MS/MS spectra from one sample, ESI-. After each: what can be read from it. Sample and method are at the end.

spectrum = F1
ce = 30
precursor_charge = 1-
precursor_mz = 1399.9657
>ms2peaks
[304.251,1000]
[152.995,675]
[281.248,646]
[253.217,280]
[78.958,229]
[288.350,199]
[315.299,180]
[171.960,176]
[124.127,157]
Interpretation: Ion formula probably C77H141O17P2-. A better scan would help confirm this. RT 523 s.

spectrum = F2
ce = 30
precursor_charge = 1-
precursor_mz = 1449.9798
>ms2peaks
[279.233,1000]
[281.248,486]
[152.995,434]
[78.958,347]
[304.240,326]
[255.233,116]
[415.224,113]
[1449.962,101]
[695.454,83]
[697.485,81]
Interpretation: Ion formula probably C81H143O17P2-. RT 524 s.
Peaks: 415.224 = C21H36O6P-; 304.240 = C20H32O2-•; 281.248 = C18H33O2-; 279.233 = C18H31O2-; 255.233 = C16H31O2-

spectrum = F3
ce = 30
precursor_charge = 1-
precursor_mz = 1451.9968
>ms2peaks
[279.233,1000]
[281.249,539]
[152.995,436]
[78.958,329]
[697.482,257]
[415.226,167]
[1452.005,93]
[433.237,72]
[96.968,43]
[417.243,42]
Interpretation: Ion formula probably C81H145O17P2-. RT 526 s.
Peaks: 1452.005 = C81H145O17P2- (precursor); 417.243 = C28H33O3-; 281.249 = C18H33O2-; 279.233 = C18H31O2-; 152.995 = C3H6O5P-

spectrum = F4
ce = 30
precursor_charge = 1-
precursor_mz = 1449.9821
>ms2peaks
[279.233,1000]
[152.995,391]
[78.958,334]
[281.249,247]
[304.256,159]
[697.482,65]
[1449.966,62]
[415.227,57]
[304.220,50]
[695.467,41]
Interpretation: Ion formula probably C81H143O17P2-. A better scan would help confirm this. RT 519 s.
Peaks: 1449.966 = C81H143O17P2- (precursor); 281.249 = C18H33O2-; 279.233 = C18H31O2-; 152.995 = C3H6O5P-

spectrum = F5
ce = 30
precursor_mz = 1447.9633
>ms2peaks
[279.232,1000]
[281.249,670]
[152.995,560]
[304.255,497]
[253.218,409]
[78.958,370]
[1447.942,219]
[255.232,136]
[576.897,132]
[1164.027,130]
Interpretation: Ion formula probably C79H142NaO17P2-. Another ion of the same compound would help confirm this. RT 525 s.
Peaks: 281.249 = C18H33O2-; 255.232 = C16H31O2-; 253.218 = C16H29O2-

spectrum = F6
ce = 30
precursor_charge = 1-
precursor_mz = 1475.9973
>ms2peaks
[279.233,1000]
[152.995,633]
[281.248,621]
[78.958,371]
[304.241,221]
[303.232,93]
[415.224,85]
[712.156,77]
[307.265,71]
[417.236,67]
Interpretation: Tentatively the lipid CL 74:8 (C83H146O17P2, [M-H]-). A better scan would help confirm this. RT 524 s.
Peaks: 415.224 = C21H36O6P-; 307.265 = C20H35O2-; 304.241 = C20H32O2-•; 303.232 = C20H31O2-; 281.248 = C18H33O2-; 279.233 = C18H31O2-; 152.995 = C3H6O5P-

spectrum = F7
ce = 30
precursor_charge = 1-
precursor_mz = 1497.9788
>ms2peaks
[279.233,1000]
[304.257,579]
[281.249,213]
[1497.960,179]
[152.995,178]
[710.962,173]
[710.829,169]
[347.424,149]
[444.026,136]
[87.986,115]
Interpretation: Tentatively the lipid CL 76:11 (C85H144O17P2, [M-H]-). RT 521 s.

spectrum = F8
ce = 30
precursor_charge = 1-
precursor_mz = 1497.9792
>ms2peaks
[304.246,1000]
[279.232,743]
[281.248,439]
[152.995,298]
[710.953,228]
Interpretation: Tentatively the lipid CL 74:8 (C83H146O17P2, [M+Na-2H]-). Another ion of the same compound would help confirm this. RT 524 s.
Peaks: 281.248 = C18H33O2-; 279.232 = C18H31O2-

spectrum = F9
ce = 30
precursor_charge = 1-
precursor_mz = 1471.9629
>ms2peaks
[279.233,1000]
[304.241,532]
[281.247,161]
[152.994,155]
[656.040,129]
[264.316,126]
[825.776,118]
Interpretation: Ion formula probably C81H142NaO17P2-. Another ion of the same compound would help confirm this. RT 519 s.
Peaks: 304.241 = C20H32O2-•; 279.233 = C18H31O2-; 152.994 = CH7NaO5P-

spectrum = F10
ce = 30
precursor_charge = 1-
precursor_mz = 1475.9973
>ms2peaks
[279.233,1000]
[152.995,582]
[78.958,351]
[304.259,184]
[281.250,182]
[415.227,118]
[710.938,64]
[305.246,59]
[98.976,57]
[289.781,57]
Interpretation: Tentatively the lipid CL 74:8 (C83H146O17P2, [M-H]-). A better scan would help confirm this. RT 521 s.
Peaks: 281.250 = C18H33O2-; 279.233 = C18H31O2-; 152.995 = C3H6O5P-

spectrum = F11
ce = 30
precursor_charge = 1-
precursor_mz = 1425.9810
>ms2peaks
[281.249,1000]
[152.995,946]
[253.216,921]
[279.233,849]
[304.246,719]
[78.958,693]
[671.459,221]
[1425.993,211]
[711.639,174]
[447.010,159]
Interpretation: Ion formula probably C79H143O17P2-. RT 523 s.
Peaks: 1425.993 = C79H143O17P2- (precursor); 281.249 = C18H33O2-; 279.233 = C18H31O2-; 253.216 = C16H29O2-; 152.995 = C3H6O5P-

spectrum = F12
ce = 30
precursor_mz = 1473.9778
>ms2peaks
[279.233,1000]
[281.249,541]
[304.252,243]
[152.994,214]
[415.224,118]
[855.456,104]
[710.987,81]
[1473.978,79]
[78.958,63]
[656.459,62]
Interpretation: Ion formula probably C83H143O17P2-. RT 525 s.
Peaks: 1473.978 = C83H143O17P2- (precursor); 415.224 = C21H36O6P-; 281.249 = C18H33O2-; 279.233 = C18H31O2-

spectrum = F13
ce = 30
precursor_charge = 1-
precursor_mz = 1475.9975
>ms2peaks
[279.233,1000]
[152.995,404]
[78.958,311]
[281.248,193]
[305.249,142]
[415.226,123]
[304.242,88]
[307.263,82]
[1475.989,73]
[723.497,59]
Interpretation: Tentatively the lipid CL 74:8 (C83H146O17P2, [M-H]-). A better scan would help confirm this. RT 519 s.
Peaks: 1475.989 = C83H145O17P2- (precursor); 415.226 = C21H36O6P-; 307.263 = C20H35O2-; 305.249 = C20H33O2-; 281.248 = C18H33O2-; 279.233 = C18H31O2-; 152.995 = C3H6O5P-

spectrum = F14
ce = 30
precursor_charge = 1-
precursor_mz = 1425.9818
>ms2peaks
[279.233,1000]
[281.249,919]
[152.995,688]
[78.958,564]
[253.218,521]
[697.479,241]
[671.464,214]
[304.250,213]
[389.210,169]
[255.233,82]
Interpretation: Ion formula probably C79H143O17P2-. RT 525 s.
Peaks: 389.210 = C19H34O6P-; 281.249 = C18H33O2-; 279.233 = C18H31O2-; 255.233 = C16H31O2-; 253.218 = C16H29O2-

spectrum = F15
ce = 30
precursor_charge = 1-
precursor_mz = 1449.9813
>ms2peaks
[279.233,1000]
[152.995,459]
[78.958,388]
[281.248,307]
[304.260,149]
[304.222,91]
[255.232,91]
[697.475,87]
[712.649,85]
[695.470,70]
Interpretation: Ion formula probably C81H143O17P2-. A better scan would help confirm this. RT 522 s.
Peaks: 281.248 = C18H33O2-; 279.233 = C18H31O2-; 255.232 = C16H31O2-; 152.995 = C3H6O5P-

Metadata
Sample origin: Homo sapiens
MS platform: Thermo Q Exactive HF hybrid Orbitrap
Method: reversed phase C18, negative mode
Genotype: wild type
Time: 12 days
Material: iPSC-derived cardiomyocytes
Treatment: fatty acid supplementation
Mass range: highmz
Dataset: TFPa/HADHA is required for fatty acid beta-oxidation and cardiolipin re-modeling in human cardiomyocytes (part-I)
